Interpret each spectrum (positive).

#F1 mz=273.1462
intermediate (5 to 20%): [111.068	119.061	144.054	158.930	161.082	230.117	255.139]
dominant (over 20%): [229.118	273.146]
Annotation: [M+H]+ of C13H16N6O; best candidate, uncertain: 6-morpholin-4-yl-2-N-phenyl-1,3,5-triazine-2,4-diamine, Nc1nc(Nc2ccccc2)nc(N2CCOCC2)n1. This scan alone may not settle the call. RT 3.8 min.
Possible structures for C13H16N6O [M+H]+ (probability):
- 6-morpholin-4-yl-2-N-phenyl-1,3,5-triazine-2,4-diamine, Nc1nc(Nc2ccccc2)nc(N2CCOCC2)n1: 0.69
- other: 0.31
Fragment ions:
- 273.146 precursor
- 229.118 C11H13N6+
- 161.082 C8H9N4+
- 144.054 C8H6N3+
- 119.061 C7H7N2+

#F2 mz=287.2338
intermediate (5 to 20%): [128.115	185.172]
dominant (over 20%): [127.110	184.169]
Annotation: Likely carboxymethyl-dimethyl-[3-(octanoylamino)propyl]azanium, CCCCCCCC(=O)NCCC[N+](C)(C)CC(=O)[O-] (C15H30N2O3, [M+H]+). RT 4.1 min.
Possible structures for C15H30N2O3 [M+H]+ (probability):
- carboxymethyl-dimethyl-[3-(octanoylamino)propyl]azanium, CCCCCCCC(=O)NCCC[N+](C)(C)CC(=O)[O-]: 0.82
- other: 0.18
Fragment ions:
- 184.169 C11H22NO+ from *CCCNC(=O)CCCCCCC
- 127.110 C8H15O+ from *C(=O)CCCCCCC

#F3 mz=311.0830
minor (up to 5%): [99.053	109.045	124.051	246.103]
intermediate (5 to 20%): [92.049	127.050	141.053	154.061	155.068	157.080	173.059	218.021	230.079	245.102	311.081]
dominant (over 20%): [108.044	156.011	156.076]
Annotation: Likely Sulfadimethoxine, COc1cc(NS(=O)(=O)c2ccc(N)cc2)nc(OC)n1 (C12H14N4O4S, [M+H]+). This scan alone may not settle the call. RT 4.3 min.
Possible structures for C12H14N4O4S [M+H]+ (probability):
- Sulfadimethoxine, COc1cc(NS(=O)(=O)c2ccc(N)cc2)nc(OC)n1: 0.73
- sulphamoprine, COc1cc(OC)nc(NS(=O)(=O)c2ccc(N)cc2)n1: 0.08
- Sulfadoxine, COc1ncnc(NS(=O)(=O)c2ccc(N)cc2)c1OC: 0.05
- other: 0.14
Fragment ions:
- 311.081 precursor
- 245.102 C12H13N4O2+
- 156.076 C6H10N3O2+ from *Nc1cc(OC)nc(OC)n1
- 156.011 C6H6NO2S+ from *S(=O)(=O)c1ccc(N)cc1
- 154.061 C6H8N3O2+ from *Nc1cc(OC)nc(OC)n1
- 127.050 C5H7N2O2+
- 108.044 C6H6NO+
- 92.049 C6H6N+ from *c1ccc(N)cc1

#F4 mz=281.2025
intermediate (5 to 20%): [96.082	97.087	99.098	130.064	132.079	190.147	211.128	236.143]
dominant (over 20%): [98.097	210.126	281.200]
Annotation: C19H25N2+; most likely C19H24N2 as [M+H]+. No structure assigned. RT 4.9 min.
Possible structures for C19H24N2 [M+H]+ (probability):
- N-(2-benzylphenyl)-1-methylpiperidin-4-amine, CN1CCC(Nc2ccccc2Cc2ccccc2)CC1: 0.27
- Bamipine, CN1CCC(N(Cc2ccccc2)c2ccccc2)CC1: 0.26
- other: 0.47
Fragment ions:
- 281.200 precursor
- 236.143 C17H18N+
- 210.126 C15H16N+
- 132.079 C9H10N+
- 130.064 C9H8N+
- 98.097 C6H12N+
- 96.082 C6H10N+

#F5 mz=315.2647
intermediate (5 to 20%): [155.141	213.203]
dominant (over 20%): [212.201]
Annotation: [M+H]+ of C17H34N2O3; best candidate, uncertain: 2-[3-(decanoylamino)propyl-dimethylazaniumyl]acetate, CCCCCCCCCC(=O)NCCC[N+](C)(C)CC(=O)[O-]. RT 5.1 min.
Possible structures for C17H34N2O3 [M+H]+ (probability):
- 2-[3-(decanoylamino)propyl-dimethylazaniumyl]acetate, CCCCCCCCCC(=O)NCCC[N+](C)(C)CC(=O)[O-]: 0.54
- other: 0.46
Fragment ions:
- 212.201 C13H26NO+
- 155.141 C10H19O+

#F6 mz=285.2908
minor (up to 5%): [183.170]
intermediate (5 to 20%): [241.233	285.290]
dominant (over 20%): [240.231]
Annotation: [M+H]+ of C17H36N2O; probably N-[3-(Dimethylamino)propyl]dodecanamide, CCCCCCCCCCCC(=O)NCCCN(C)C or a near isomer. RT 6.0 min.
Possible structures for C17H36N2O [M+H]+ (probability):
- N-[3-(Dimethylamino)propyl]dodecanamide, CCCCCCCCCCCC(=O)NCCCN(C)C: 0.90
- other: 0.10
Fragment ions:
- 285.290 precursor
- 240.231 C15H30NO+

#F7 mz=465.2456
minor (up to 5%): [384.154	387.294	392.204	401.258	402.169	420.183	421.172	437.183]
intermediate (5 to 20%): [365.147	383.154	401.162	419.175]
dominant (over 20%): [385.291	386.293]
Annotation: Tentatively CCCCCCCCCCCCOCCOCCOCCOCCOS(=O)(=O)O or a related isomer (C20H42O8S, [M+Na]+). RT 7.6 min.
Possible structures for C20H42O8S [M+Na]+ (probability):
- CCCCCCCCCCCCOCCOCCOCCOCCOS(=O)(=O)O: 0.66
- other: 0.34
Fragment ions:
- 385.291 C20H42NaO5+

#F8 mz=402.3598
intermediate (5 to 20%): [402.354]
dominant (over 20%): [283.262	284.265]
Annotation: [M]+ of C23H48NO4; probably 2-hexadecanoyloxyethyl-bis(2-hydroxyethyl)-methylazanium, CCCCCCCCCCCCCCCC(=O)OCC[N+](C)(CCO)CCO or a near isomer. RT 7.9 min.
Possible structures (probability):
- 2-hexadecanoyloxyethyl-bis(2-hydroxyethyl)-methylazanium, CCCCCCCCCCCCCCCC(=O)OCC[N+](C)(CCO)CCO as [M]+: 0.70
- 2-[2-[2-(methylamino)ethoxy]ethoxy]ethyl hexadecanoate, CCCCCCCCCCCCCCCC(=O)OCCOCCOCCNC as [M+H]+: 0.05
- other: 0.25
Fragment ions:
- 402.354 precursor
- 283.262 C18H35O2+

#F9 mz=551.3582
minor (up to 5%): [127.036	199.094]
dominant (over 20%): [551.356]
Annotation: C29H52NaO8+; most likely C29H52O8 as [M+Na]+. No structure assigned. This scan alone may not settle the call. RT 8.2 min.
Possible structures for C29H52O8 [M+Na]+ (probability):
- CCCCCCC(C)(C)c1ccc(OCCOCCOCCOCCOCCOCCOCCO)cc1: 0.43
- CCC(C)(C)CC(C)(C)c1ccc(OCCOCCOCCOCCOCCOCCOCCO)cc1 (in silico): 0.03
- other: 0.54
Fragment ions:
- 551.356 precursor
- 127.036 C4H8NaO3+

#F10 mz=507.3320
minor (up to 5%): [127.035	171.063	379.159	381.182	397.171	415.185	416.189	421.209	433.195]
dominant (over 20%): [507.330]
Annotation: The ion is C29H47O7+. This scan alone may not settle the call. RT 8.2 min.

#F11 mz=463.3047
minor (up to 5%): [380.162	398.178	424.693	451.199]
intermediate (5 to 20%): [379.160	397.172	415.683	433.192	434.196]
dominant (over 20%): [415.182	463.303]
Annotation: Ion formula probably C25H44NaO6+. Another ion of the same compound would help confirm this. RT 8.2 min.

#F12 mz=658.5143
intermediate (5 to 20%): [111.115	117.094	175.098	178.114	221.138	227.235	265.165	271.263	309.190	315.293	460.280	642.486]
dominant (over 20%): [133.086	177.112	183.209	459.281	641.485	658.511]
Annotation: Tentatively C13-Alcohol-10-ethoxylate, CCCCCCCCCCCCCOCCOCCOCCOCCOCCOCCOCCOCCOCCOCCO or a related isomer (C33H68O11, [M+NH4]+). RT 8.8 min.
Possible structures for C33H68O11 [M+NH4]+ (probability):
- C13-Alcohol-10-ethoxylate, CCCCCCCCCCCCCOCCOCCOCCOCCOCCOCCOCCOCCOCCOCCO: 0.41
- CC(C)CCCCCCCCCCOCCOCCOCCOCCOCCOCCOCCOCCOCCOCCO: 0.04
- other: 0.55
Fragment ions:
- 658.511 precursor
- 642.486 C32H68NO11+
- 641.485 C33H69O11+
- 460.280 C19H42NO11+
- 459.281 C20H43O11+
- 309.190 C14H29O7+
- 271.263 C17H35O2+
- 265.165 C12H25O6+
- 227.235 C15H31O+
- 221.138 C10H21O5+
- 183.209 C13H27+
- 177.112 C8H17O4+
- 175.098 C8H15O4+
- 133.086 C6H13O3+
- 111.115 C8H15+

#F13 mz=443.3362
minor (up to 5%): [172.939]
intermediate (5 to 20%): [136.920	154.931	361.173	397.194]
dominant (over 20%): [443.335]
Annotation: Ion formula probably C23H48NaO6+. Another ion of the same compound would help confirm this. RT 8.8 min.

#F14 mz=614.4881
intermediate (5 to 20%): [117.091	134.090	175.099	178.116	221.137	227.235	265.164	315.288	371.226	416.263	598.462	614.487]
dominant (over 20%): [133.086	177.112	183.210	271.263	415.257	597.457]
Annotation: Tentatively CCCCCCCCCCCCCOCCOCCOCCOCCOCCOCCOCCOCCOCCO or a related isomer (C31H64O10, [M+NH4]+). RT 8.8 min.
Possible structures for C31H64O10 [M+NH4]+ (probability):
- CCCCCCCCCCCCCOCCOCCOCCOCCOCCOCCOCCOCCOCCO: 0.37
- CC(C)CCCCCCCCCCOCCOCCOCCOCCOCCOCCOCCOCCOCCO: 0.06
- CCCCCCCCCCC(C)COCCOCCOCCOCCOCCOCCOCCOCCOCCO: 0.04
- other: 0.53
Fragment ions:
- 614.487 precursor
- 597.457 C31H65O10+
- 415.257 C18H39O10+
- 371.226 C16H35O9+
- 315.288 C19H39O3+
- 271.263 C17H35O2+
- 265.164 C12H25O6+
- 227.235 C15H31O+
- 221.137 C10H21O5+
- 183.210 C13H27+
- 177.112 C8H17O4+
- 133.086 C6H13O3+
- 117.091 C6H13O2+

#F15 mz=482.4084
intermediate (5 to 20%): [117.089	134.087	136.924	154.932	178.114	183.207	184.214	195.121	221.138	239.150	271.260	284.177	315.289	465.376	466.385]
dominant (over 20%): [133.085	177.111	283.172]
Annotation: C25H56NO7+; most likely C25H52O7 as [M+NH4]+. No structure assigned. RT 8.9 min.
Possible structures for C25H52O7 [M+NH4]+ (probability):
- CCCCCCCCCCCCCOCCOCCOCCOCCOCCOCCO: 0.24
- CCCCCCCCCCCC(C)OCCOCCOCCOCCOCCOCCO (in silico): 0.08
- other: 0.68
Fragment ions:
- 465.376 C25H53O7+
- 283.172 C12H27O7+
- 239.150 C10H23O6+
- 195.121 C8H19O5+

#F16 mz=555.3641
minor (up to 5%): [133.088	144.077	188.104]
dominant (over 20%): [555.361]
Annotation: C32H52NaO6+; most likely C32H52O6 as [M+Na]+. No structure assigned. This scan alone may not settle the call. RT 9.4 min.

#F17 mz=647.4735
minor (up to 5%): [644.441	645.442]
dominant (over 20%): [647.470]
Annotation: Ion formula probably C33H68NaO10+. Another ion of the same compound would help confirm this. RT 9.6 min.

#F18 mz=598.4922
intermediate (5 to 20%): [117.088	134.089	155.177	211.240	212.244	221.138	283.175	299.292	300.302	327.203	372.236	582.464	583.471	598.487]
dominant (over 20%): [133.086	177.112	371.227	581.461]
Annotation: Tentatively CCCCCCCCCCCCCCCOCCOCCOCCOCCOCCOCCOCCOCCO or a related isomer (C31H64O9, [M+NH4]+). RT 9.8 min.
Possible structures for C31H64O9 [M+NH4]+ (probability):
- CCCCCCCCCCCCCCCOCCOCCOCCOCCOCCOCCOCCOCCO: 0.41
- other: 0.59
Fragment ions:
- 598.487 precursor
- 581.461 C31H65O9+
- 371.227 C16H35O9+
- 327.203 C14H31O8+
- 299.292 C19H39O2+
- 283.175 C12H27O7+
- 211.240 C15H31+

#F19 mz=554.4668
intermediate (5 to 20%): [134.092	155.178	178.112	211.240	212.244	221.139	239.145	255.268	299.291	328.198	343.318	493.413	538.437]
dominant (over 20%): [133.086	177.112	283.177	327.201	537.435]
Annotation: Tentatively CCCCCCCCCCCCCCCOCCOCCOCCOCCOCCOCCOCCO or a related isomer (C29H60O8, [M+NH4]+). RT 9.8 min.
Possible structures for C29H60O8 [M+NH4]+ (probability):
- CCCCCCCCCCCCCCCOCCOCCOCCOCCOCCOCCOCCO: 0.54
- other: 0.46
Fragment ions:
- 537.435 C29H61O8+
- 493.413 C27H57O7+
- 328.198 C13H30NO8+
- 327.201 C14H31O8+
- 299.291 C19H39O2+
- 283.177 C12H27O7+
- 255.268 C17H35O+
- 211.240 C15H31+
- 155.178 C11H23+

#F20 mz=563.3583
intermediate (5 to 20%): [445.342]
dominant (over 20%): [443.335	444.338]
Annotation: Ion formula probably C30H52NaO8+. RT 10.8 min.
Possible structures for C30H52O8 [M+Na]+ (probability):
- CCCCCCCCCCCCCOCCOCCOCCOCCOCCOC(=O)c1ccccc1O (in silico): 0.14
- other: 0.86

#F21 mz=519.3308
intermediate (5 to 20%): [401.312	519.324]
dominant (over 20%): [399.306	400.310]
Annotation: C28H48NaO7+; most likely C28H48O7 as [M+Na]+. No structure assigned. RT 10.9 min.
Possible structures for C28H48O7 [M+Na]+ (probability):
- CCCCCCCCCCCCCOCCOCCOCCOCCOC(=O)c1ccccc1O (in silico): 0.12
- other: 0.88

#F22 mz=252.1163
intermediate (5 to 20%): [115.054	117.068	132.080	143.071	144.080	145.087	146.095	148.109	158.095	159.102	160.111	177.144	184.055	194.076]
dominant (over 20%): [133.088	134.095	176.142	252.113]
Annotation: Tentative formulas, best first: C12H18N3OS+, score 0.27. RT 14.2 min.

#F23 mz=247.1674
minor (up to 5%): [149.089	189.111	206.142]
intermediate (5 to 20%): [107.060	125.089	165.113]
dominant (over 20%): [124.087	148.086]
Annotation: Ion formula probably C12H19N6+. RT 14.2 min.
Fragment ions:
- 165.113 C8H13N4+
- 148.086 C8H10N3+
- 124.087 C6H10N3+
- 107.060 C6H7N2+

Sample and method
Organism listed for the study: Homo sapiens
Acquired on: maXis
Preparation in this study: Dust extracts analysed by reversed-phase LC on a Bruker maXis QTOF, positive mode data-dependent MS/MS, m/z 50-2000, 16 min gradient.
Material: child mattress dust
Health: no asthma
Project: Mattress Dust
